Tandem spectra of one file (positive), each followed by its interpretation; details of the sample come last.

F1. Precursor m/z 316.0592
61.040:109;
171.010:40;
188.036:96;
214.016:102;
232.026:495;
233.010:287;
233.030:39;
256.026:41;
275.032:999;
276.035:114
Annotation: No confident formula. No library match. Observed at 95 s.

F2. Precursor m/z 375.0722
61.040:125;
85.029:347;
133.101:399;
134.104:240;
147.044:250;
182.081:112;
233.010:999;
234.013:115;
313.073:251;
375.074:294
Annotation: Fragments with one fitting formula: 133.101 C10H13+, 85.029 C4H5O2+. No confident formula. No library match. Observed at 95 s.

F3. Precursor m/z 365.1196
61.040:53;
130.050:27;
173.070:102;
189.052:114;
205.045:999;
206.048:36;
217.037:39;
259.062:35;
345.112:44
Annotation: No confident formula. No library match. Observed at 96 s.

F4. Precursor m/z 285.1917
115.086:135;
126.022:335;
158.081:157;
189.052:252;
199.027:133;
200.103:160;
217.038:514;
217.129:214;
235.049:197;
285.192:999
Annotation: Precursor loses C5H8 to 217.129. Fragments with one fitting formula: 158.081 C7H12NO3+, 115.086 C5H11N2O+. No confident formula. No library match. Observed at 96 s.

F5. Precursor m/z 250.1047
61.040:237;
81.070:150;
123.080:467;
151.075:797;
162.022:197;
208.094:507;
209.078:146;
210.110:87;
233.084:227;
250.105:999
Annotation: Tentative composition C11H17NNaO4+. (p = 0.51). Observed at 97 s.
Peak formulas, by exact mass: 81.070 = C6H9+ | 123.080 = C8H11O+ | 151.075 = C9H11O2+ (C2H6NNaO2 lost) | 208.094 = C9H15NNaO3+ (C2H2O lost) | 209.078 = C9H14NaO4+ (C2H3N lost) | 250.105 = precursor

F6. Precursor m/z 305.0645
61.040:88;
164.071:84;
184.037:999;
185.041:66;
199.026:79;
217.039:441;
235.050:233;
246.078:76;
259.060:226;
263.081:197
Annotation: Precursor loses CH2O2 to 259.060. No confident formula. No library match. Observed at 98 s.

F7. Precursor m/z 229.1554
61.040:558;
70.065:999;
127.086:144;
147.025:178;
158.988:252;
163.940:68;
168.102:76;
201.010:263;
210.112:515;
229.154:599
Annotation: Tentative composition C11H21N2O3+. This scan alone may not settle the call. (p = 0.79). Observed at 98 s.
Peak formulas, by exact mass: 70.065 = C4H8N+ | 127.086 = C6H11N2O+ | 168.102 = C9H14NO2+ (C2H7NO lost) | 229.154 = precursor

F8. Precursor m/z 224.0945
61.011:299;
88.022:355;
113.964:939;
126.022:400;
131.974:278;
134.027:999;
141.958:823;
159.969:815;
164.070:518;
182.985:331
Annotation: Ion formula C8H18NO4S+; adduct and structure open. This scan alone may not settle the call. Observed at 99 s.

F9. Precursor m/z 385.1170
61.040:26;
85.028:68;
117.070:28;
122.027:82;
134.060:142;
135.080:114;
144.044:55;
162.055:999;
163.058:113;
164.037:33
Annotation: Tentative formulas, best first: C15H21N4O6S+ (score 0.55, explains 94%). The first would be C15H20N4O6S as [M+H]+. Assuming C15H21N4O6S+: fragment formulas: 162.055 C9H8NO2+, 144.044 C9H6NO+, 135.080 C9H11O+, 134.060 C8H8NO+, 122.027 C3H8NO2S+, 85.028 C4H5O2+. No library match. Observed at 100 s.

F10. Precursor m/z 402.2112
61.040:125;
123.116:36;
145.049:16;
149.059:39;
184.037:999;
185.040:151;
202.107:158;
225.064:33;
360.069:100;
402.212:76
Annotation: C19H32NO8+; most likely C19H31NO8 as [M+H]+. No structure assigned. This scan alone may not settle the call. (p = 0.90). Observed at 101 s.
Structure candidates for C19H31NO8 [M+H]+, most likely first: CC1(C)CC(OC(=O)CCC(=O)O)CC(C)(C)N1CCOC(=O)CCC(=O)O (in silico) 0.18 | not listed 0.82
Peak formulas, by exact mass: 184.037 = C8H8O5+• | 202.107 = C9H16NO4+ | 402.212 = precursor

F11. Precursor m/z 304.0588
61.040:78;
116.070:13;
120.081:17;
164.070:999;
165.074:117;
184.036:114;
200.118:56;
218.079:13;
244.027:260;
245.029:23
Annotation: Tentative formulas, best first: C10H14N3O6S+ (score 0.30, explains 86%). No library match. Observed at 101 s.

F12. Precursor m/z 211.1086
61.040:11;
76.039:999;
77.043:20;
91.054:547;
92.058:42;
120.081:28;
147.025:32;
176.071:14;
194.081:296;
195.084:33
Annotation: Likely Phenylacetylglycine, O=C(O)CNC(=O)Cc1ccccc1 (C10H11NO3, [M+NH4]+). Likely class: Carboxylic acids and derivatives. (p = 0.90). Observed at 102 s.
Structure candidates for C10H11NO3 [M+NH4]+, most likely first: Phenylacetylglycine, O=C(O)CNC(=O)Cc1ccccc1 0.90 | not listed 0.10
Peak formulas, by exact mass: 76.039 = C2H6NO2+ | 91.054 = C7H7+ benzyl/tropylium | 194.081 = C10H12NO3+ (NH3 lost)

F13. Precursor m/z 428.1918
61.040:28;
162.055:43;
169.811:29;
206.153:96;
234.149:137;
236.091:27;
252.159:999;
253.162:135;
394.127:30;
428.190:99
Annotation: Tentative composition C20H30NO9+. (p = 0.53). Observed at 102 s.
Peak formulas, by exact mass: 162.055 = C9H8NO2+ | 206.153 = C13H20NO+ | 234.149 = C14H20NO2+ | 252.159 = C14H22NO3+ | 428.190 = precursor

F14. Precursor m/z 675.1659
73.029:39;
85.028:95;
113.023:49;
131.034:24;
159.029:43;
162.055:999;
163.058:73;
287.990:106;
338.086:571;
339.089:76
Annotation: Tentative composition C30H31N2O16+. (p = 0.67). Observed at 102 s.
Peak formulas, by exact mass: 85.028 = C4H5O2+ | 113.023 = C5H5O3+ | 159.029 = C6H7O5+ | 162.055 = C9H8NO2+ | 338.086 = C15H16NO8+

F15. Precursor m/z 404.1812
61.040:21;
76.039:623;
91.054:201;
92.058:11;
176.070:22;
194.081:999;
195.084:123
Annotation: Likely Phenylacetylglycine, O=C(O)CNC(=O)Cc1ccccc1 (C10H11NO3, [2M+NH4]+). Likely class: Carboxylic acids and derivatives. This ion alone may not settle the call. (p = 0.83). Observed at 103 s.
Peak formulas, by exact mass: 76.039 = C2H6NO2+ | 91.054 = C7H7+ benzyl/tropylium | 194.081 = C10H12NO3+

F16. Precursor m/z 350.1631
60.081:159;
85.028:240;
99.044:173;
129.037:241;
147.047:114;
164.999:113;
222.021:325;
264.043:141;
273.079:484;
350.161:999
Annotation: Fragments with one fitting formula: 99.044 C5H7O2+, 85.028 C4H5O2+, 60.081 C3H10N+. No confident formula. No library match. Observed at 105 s.

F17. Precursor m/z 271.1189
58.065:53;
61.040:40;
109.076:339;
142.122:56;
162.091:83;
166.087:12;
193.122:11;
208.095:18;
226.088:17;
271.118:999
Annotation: Tentative formulas, best first: C14H15N4O2+ (score 0.79, explains 74%). The first would be C14H14N4O2 as [M+H]+. Assuming C14H15N4O2+: main product ions: 162.091 C10H12NO+, 109.076 C6H9N2+, 58.065 C3H8N+. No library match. Observed at 105 s.

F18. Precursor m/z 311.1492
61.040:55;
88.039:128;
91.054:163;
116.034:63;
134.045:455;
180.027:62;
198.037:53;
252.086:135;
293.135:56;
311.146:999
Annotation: Fragments with one fitting formula: 116.034 C4H6NO3+, 91.054 C7H7+, 88.039 C3H6NO2+. No confident formula. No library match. Observed at 106 s.

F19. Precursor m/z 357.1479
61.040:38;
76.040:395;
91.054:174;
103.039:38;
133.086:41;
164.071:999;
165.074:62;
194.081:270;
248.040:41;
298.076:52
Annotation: Fragments with one fitting formula: 91.054 C7H7+, 76.040 C2H6NO2+. Tentative formulas, best first: C16H25N2O5S+ (score 0.24, explains 73%). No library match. Observed at 106 s.

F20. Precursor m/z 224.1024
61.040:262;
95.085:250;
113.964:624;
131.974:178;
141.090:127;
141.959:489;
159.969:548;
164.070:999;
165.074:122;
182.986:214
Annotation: Fragments with one fitting formula: 95.085 C7H11+. No confident formula. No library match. Observed at 106 s.

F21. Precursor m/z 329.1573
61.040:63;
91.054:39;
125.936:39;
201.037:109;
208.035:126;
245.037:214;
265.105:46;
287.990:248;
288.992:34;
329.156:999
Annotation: Fragments with one fitting formula: 91.054 C7H7+. No confident formula. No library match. Observed at 107 s.

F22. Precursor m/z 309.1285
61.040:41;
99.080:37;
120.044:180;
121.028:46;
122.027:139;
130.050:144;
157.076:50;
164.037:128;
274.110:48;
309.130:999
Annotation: Fragments with one fitting formula: 157.076 C10H9N2+, 130.050 C5H8NO3+, 99.080 C6H11O+. No confident formula. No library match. Observed at 108 s.

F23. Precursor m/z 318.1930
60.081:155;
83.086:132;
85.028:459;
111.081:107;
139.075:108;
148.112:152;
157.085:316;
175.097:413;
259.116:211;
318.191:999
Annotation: Fragments with one fitting formula: 148.112 C10H14N+, 111.081 C7H11O+, 85.028 C4H5O2+, 83.086 C6H11+, 60.081 C3H10N+. No confident formula. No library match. Observed at 110 s.

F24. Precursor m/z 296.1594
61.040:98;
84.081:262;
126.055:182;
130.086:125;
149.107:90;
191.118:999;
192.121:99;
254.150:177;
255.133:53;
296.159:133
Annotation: Tentative composition C14H22N3O4+. (p = 0.66). Observed at 116 s.
Structure candidates for C14H18N2O4 [M+NH4]+, most likely first: 2-(2-acetamidopropanoylamino)-3-phenylpropanoic acid, CC(=O)NC(C)C(=O)NC(Cc1ccccc1)C(=O)O 0.15 | not listed 0.85
Peak formulas, by exact mass: 84.081 = C5H10N+ | 126.055 = C6H8NO2+ | 130.086 = C6H12NO2+ | 149.107 = C9H13N2+ | 191.118 = C11H15N2O+ | 254.150 = C12H20N3O3+ (C2H2O lost) | 296.159 = precursor

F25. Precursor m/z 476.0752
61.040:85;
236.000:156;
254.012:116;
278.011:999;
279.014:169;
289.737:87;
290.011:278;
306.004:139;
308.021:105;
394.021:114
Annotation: Tentative formulas, best first: C20H18N3O9S+ (score 0.40, explains 84%). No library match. Observed at 116 s.

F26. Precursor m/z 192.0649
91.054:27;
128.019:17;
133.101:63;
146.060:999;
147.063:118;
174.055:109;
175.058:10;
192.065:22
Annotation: Tentatively 5-hydroxyindole-3-acetic acid, O=C(O)Cc1c[nH]c2ccc(O)cc12 (C10H9NO3, [M+H]+). Likely class: Indoles and derivatives. (p = 0.56). Observed at 116 s.
Structure candidates for C10H9NO3 [M+H]+, most likely first: 5-hydroxyindole-3-acetic acid, O=C(O)Cc1c[nH]c2ccc(O)cc12 0.56 | (2-oxo-2,3-dihydro-1H-indol-3-yl)acetic acid, O=C(O)CC1C(O)=Nc2ccccc21 0.07 | not listed 0.37
Peak formulas, by exact mass: 146.060 = C9H8NO+ (CH2O2 lost) | 174.055 = C10H8NO2+ (H2O lost) | 192.065 = precursor

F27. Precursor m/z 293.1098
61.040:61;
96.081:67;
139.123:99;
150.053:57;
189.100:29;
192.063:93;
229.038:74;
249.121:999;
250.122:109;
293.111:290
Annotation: Precursor loses CO2 to 249.121. Fragments with one fitting formula: 139.123 C8H15N2+, 96.081 C6H10N+. No confident formula. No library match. Observed at 118 s.

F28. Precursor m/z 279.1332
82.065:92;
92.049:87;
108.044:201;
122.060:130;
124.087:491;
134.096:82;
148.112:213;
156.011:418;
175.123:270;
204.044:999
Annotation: Tentative composition C14H19N2O4+. This ion alone may not settle the call. Observed at 121 s.

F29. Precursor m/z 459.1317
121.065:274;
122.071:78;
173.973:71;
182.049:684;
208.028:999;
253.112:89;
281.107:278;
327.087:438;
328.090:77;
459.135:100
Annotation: Likely CSc1nc(NC(=O)NC(C(=O)O)C(C)O)c2ncn(C3OC(CO)C(O)C3O)c2n1 (C16H22N6O8S, [M+H]+). Likely class: Purine nucleosides. (p = 0.71). Observed at 121 s.
Structure candidates for C16H22N6O8S [M+H]+, most likely first: CSc1nc(NC(=O)NC(C(=O)O)C(C)O)c2ncn(C3OC(CO)C(O)C3O)c2n1 0.71 | not listed 0.29
Peak formulas, by exact mass: 121.065 = C8H9O+ | 122.071 = C6H8N3+ | 182.049 = C6H8N5S+ | 208.028 = C7H6N5OS+ | 253.112 = C11H17N4OS+ | 281.107 = C12H17N4O2S+ | 327.087 = C11H15N6O4S+ (piece *n1cnc2c(NC(=O)NC(C(=O)O)C(C)O)nc(SC)nc21)

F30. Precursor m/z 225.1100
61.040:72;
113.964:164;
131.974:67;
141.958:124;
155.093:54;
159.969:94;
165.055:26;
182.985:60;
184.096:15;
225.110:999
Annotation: Ion formula C10H18NaO4+; adduct and structure open. This ion alone may not settle the call. Observed at 122 s.

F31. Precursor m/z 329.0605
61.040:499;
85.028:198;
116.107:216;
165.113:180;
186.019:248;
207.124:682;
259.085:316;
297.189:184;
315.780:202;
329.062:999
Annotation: Fragments with one fitting formula: 116.107 C6H14NO+, 85.028 C4H5O2+. No confident formula. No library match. Observed at 122 s.

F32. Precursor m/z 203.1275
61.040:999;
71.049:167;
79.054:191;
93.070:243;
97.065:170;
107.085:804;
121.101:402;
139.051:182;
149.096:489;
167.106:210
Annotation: C10H19O4+; most likely C10H18O4 as [M+H]+. No structure assigned. (p = 0.85). Observed at 124 s.
Peak formulas, by exact mass: 71.049 = C4H7O+ | 79.054 = C6H7+ | 93.070 = C7H9+ | 97.065 = C6H9O+ | 107.085 = C8H11+ (C2H8O4 lost) | 121.101 = C9H13+ (CH6O4 lost) | 149.096 = C10H13O+ (3 H2O lost) | 167.106 = C10H15O2+ (2 H2O lost)

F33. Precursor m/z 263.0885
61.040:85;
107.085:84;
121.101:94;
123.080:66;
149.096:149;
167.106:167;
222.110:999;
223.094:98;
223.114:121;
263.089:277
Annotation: Tentative composition C12H16NaO5+. Much of the strong signal is not assigned to this ion. Observed at 124 s.

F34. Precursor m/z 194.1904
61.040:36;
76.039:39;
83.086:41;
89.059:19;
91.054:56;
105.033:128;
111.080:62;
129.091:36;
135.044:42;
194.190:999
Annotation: Fragments with one fitting formula: 83.086 C6H11+. No confident formula. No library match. Observed at 124 s.

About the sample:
Organism or sample type: Rattus norvegicus
Acquired on: Q Exactive
Preparation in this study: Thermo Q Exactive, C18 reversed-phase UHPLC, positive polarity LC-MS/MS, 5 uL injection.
Material: urine
Method: C18 RP-UHPLC, Q Exactive, positive mode
Repository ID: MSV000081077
